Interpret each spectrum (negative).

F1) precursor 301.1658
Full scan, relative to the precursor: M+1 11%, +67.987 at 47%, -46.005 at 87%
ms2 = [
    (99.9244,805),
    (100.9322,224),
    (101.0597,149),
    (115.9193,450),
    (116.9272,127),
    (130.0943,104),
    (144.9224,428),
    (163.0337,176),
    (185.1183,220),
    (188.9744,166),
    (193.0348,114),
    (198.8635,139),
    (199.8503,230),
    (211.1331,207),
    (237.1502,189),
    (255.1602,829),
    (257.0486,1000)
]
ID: Ion formula C15H25O6-; adduct and structure open. Some main peaks are unassigned, so the spectrum may be mixed. Retention time: 80 s. Collision energy 21.5.

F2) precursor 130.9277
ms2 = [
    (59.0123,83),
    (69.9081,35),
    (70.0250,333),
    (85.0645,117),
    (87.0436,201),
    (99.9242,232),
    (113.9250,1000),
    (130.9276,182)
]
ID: Likely inorganic or metal-containing ion. This scan alone may not settle the call. Confidence 0.78. The spectrum may be mixed. Retention time: 81 s. Collision energy 21.5.

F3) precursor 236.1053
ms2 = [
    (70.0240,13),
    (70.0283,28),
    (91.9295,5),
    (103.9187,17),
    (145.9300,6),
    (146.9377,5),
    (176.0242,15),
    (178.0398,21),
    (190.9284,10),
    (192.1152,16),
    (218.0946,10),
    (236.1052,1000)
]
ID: Neutral losses: H2O to 218.0946, CO2 to 192.1152. The spectrum may be mixed. Retention time: 81 s. Collision energy 21.5.

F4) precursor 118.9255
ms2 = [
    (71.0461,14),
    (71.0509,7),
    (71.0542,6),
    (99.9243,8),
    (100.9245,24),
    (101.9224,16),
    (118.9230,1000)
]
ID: Likely inorganic or metal-containing ion. Confidence 0.80. The spectrum may be mixed. Retention time: 81 s. Collision energy 21.5.

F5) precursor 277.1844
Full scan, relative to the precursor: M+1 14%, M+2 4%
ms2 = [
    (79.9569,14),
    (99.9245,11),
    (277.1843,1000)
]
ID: Ion formula probably C14H29O3S-. This scan alone may not settle the call. Confidence 0.70. Retention time: 81 s. Collision energy 21.5.
Chance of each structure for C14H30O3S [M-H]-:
- tetradecane-1-sulfonic acid, CCCCCCCCCCCCCCS(=O)(=O)O, p=0.22
- other, p=0.78

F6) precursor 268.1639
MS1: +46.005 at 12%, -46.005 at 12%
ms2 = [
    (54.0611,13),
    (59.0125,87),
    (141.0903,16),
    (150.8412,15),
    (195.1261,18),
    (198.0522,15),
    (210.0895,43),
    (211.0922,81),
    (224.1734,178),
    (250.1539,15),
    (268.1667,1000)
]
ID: Ion formula C15H23O4-; adduct and structure open. What was isolated is the M+1 isotope of that ion. Retention time: 82 s. Collision energy 21.5.

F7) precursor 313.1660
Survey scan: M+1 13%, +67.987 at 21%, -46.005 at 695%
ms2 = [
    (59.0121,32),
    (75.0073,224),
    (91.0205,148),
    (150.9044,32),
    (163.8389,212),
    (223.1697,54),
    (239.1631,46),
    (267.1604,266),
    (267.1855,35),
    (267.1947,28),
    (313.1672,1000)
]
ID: Ion formula probably C16H25O6-. Retention time: 82 s. Collision energy 21.5.

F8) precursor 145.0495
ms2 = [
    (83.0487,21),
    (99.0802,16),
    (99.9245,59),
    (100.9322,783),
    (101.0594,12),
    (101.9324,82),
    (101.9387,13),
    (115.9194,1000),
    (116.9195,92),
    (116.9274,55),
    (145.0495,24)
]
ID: Likely inorganic or metal-containing ion. Confidence 0.80. The spectrum may be mixed. Retention time: 82 s. Collision energy 21.5.

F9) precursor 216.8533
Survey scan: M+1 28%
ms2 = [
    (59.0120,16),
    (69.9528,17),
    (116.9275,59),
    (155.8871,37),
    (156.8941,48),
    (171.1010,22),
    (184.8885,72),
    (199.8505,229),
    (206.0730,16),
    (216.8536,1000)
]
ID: Likely inorganic or metal-containing ion. Confidence 0.80. Retention time: 82 s. Collision energy 21.5.

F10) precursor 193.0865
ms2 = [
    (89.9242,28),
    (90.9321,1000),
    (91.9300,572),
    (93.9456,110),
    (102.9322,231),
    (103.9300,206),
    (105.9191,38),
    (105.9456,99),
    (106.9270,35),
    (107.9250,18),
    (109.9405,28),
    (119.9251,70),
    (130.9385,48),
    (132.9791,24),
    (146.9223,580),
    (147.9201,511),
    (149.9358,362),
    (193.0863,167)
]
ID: Likely inorganic or metal-containing ion. Confidence 0.80. The spectrum may be mixed. Retention time: 82 s. Collision energy 21.5.

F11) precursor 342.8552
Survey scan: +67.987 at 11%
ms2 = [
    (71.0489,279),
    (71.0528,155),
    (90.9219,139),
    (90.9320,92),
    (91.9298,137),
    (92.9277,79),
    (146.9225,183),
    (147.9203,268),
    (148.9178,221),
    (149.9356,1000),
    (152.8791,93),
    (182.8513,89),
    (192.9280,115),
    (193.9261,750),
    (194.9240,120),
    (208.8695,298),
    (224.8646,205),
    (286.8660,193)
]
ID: Likely inorganic or metal-containing ion. Confidence 0.80. Retention time: 83 s. Collision energy 21.5.

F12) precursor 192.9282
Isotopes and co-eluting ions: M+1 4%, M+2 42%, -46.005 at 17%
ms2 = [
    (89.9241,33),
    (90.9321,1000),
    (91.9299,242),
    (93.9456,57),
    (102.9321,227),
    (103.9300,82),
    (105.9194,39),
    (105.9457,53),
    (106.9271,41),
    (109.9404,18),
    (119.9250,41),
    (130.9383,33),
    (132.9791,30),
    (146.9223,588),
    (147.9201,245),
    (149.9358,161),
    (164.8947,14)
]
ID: Likely inorganic or metal-containing ion. Confidence 0.80. Retention time: 83 s. Collision energy 21.5.

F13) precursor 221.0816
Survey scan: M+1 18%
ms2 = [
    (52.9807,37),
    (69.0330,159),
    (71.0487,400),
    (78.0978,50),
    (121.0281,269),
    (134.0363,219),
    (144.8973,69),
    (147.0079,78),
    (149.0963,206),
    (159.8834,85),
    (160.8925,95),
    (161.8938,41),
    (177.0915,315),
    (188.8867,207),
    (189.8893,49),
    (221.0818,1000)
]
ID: Tentatively Monobutyl phthalate, CCCCOC(=O)c1ccccc1C(=O)O (C12H14O4, [M-H]-). Retention time: 83 s. Collision energy 21.5.

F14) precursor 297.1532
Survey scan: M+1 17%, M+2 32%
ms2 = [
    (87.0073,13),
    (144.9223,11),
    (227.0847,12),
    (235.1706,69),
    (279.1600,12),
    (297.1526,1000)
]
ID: C16H25O3S-; most likely C16H26O3S as [M-H]-. No structure assigned. This scan alone may not settle the call. Confidence 0.72. Retention time: 83 s. Collision energy 21.5.
Peak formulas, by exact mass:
- 297.1526: C16H25O3S- (precursor)
- 235.1706: C15H23O2- (loss of CH2OS)

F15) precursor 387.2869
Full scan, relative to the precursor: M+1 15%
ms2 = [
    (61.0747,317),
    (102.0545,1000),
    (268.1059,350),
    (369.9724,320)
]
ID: Ion formula probably C20H39N2O5-. This scan alone may not settle the call. Retention time: 84 s. Collision energy 21.5.

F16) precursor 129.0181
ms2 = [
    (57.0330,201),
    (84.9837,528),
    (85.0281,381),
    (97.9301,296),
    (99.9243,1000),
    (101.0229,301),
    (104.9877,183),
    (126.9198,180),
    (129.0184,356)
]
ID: Likely inorganic or metal-containing ion. Confidence 0.80. The spectrum may be mixed. Retention time: 84 s. Collision energy 21.5.

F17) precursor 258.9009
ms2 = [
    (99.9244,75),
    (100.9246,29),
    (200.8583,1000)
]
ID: Likely inorganic or metal-containing ion. This scan alone may not settle the call. Confidence 0.78. Retention time: 85 s. Collision energy 21.5.

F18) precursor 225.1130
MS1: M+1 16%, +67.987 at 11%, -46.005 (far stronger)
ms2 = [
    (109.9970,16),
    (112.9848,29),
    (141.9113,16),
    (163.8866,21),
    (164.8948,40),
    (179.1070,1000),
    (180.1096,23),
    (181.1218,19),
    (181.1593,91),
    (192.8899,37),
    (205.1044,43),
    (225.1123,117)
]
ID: Ion formula probably C12H17O4-. This scan alone may not settle the call. Confidence 0.83. Retention time: 85 s. Collision energy 21.5.
Peak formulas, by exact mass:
- 225.1123: C12H17O4- (precursor)
- 179.1070: C11H15O2- (loss of CH2O2)

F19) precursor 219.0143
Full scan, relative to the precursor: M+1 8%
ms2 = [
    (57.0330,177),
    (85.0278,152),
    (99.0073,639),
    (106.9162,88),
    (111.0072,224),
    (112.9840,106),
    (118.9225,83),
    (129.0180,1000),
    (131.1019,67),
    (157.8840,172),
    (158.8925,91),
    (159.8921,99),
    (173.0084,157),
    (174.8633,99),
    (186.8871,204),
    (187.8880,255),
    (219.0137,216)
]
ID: Ion formula probably C7H7O8-. Retention time: 85 s. Collision energy 21.5.

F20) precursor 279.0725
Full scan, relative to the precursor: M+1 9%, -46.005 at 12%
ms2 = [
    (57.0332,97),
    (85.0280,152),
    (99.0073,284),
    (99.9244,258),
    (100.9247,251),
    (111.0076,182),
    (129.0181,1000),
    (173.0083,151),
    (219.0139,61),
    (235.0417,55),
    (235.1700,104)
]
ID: Ion formula C10H15O9-; adduct and structure open. Retention time: 85 s. Collision energy 21.5.

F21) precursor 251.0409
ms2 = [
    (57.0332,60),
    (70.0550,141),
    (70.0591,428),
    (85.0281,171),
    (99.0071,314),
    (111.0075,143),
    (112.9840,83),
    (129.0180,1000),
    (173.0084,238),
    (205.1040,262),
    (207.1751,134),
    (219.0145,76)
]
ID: Ion formula C8H11O9-; adduct and structure open. The spectrum may be mixed. Retention time: 85 s. Collision energy 21.5.

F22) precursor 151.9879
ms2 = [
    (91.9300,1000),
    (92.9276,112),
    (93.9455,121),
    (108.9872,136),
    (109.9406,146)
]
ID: Likely inorganic or metal-containing ion. Confidence 0.80. Retention time: 85 s. Collision energy 21.5.

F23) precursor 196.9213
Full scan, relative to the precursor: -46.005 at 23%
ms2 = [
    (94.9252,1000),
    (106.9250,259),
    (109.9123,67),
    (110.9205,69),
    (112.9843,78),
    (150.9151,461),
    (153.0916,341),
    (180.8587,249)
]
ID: Likely inorganic or metal-containing ion. Confidence 0.80. Retention time: 86 s. Collision energy 21.5.

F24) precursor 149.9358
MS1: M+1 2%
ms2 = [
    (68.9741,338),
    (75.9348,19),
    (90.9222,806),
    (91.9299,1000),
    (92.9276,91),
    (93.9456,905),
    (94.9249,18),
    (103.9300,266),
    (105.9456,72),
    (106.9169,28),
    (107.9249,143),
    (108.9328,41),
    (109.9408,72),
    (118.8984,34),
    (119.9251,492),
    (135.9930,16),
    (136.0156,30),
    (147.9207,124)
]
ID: Likely inorganic or metal-containing ion. Confidence 0.80. Retention time: 86 s. Collision energy 21.5.

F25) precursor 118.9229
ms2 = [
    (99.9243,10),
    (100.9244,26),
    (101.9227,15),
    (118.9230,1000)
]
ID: Likely inorganic or metal-containing ion. Confidence 0.80. The spectrum may be mixed. Retention time: 86 s. Collision energy 21.5.

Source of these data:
Organism or sample type: Solanum lycopersicum
Instrument: Thermo Q Exactive Plus Orbitrap
Strain: Moneymaker
Treatment: control (no waterlogging)
Material: roots
Extract: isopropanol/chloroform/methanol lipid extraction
Method: C30 reversed phase, negative mode
Sample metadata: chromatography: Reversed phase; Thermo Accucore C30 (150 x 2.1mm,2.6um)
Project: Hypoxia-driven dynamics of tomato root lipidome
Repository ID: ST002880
